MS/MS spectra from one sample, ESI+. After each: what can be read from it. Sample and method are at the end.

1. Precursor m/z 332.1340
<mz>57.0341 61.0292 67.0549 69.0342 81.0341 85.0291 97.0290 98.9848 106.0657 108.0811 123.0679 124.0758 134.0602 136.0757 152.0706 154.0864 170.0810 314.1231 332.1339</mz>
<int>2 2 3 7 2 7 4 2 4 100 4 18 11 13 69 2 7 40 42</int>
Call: [M+H]+ of C14H21NO8; a weak lead is Pyridoxine + O-Hex, Cc1ncc(COC2OC(CO)C(O)C(O)C2O)c(CO)c1O or something close to it. Confidence 0.68.
Structure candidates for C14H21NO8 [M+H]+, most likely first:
  Pyridoxine + O-Hex, Cc1ncc(COC2OC(CO)C(O)C(O)C2O)c(CO)c1O: 24%
  Cc1ncc(COCC2OC(O)C(O)C(O)C2O)c(CO)c1O: 6%
  Cc1ncc(COC2(CO)OC(CO)C(O)C2O)c(CO)c1O: 4%
  something else: 66%
Annotated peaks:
  69.0342 = C4H5O+
  85.0291 = C4H5O2+
  108.0811 = C7H10N+
  124.0758 = C7H10NO+
  134.0602 = C8H8NO+
  136.0757 = C8H10NO+
  152.0706 = C8H10NO2+
  170.0810 = C8H12NO3+
  314.1231 = C14H20NO7+ loss of H2O
  332.1339 = precursor

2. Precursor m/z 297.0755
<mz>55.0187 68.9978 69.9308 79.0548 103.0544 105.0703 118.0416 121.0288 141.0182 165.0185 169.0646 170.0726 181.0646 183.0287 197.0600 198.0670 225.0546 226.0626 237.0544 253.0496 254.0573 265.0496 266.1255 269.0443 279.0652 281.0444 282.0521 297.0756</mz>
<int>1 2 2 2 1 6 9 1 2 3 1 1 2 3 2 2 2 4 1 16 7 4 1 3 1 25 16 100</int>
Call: Likely formula C17H12O5 ([M+H]+, ion C17H13O5+). Confidence 0.89.
Structure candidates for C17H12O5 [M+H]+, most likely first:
  2-(2-methoxyphenyl)-4-oxochromene-6-carboxylic acid, COc1ccccc1-c1cc(=O)c2cc(C(=O)O)ccc2o1: 6%
  COc1ccc(C=C2Oc3ccc(C(=O)O)cc3C2=O)cc1: 5%
  something else: 89%
Annotated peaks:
  68.9978 = C3HO2+
  79.0548 = C6H7+
  118.0416 = C8H6O+•
  141.0182 = C6H5O4+
  165.0185 = C8H5O4+
  169.0646 = C12H9O+
  181.0646 = C13H9O+
  183.0287 = C8H7O5+
  197.0600 = C13H9O2+
  225.0546 = C14H9O3+ loss of C3H4O2
  226.0626 = C14H10O3+•
  237.0544 = C15H9O3+ loss of C2H4O2
  253.0496 = C15H9O4+ loss of C2H4O
  254.0573 = C15H10O4+•
  265.0496 = C16H9O4+ loss of CH4O
  269.0443 = C15H9O5+ loss of C2H4
  281.0444 = C16H9O5+ loss of CH4
  282.0521 = C16H10O5+•
  297.0756 = precursor

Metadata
Acquired on: Q Exactive Orbitrap
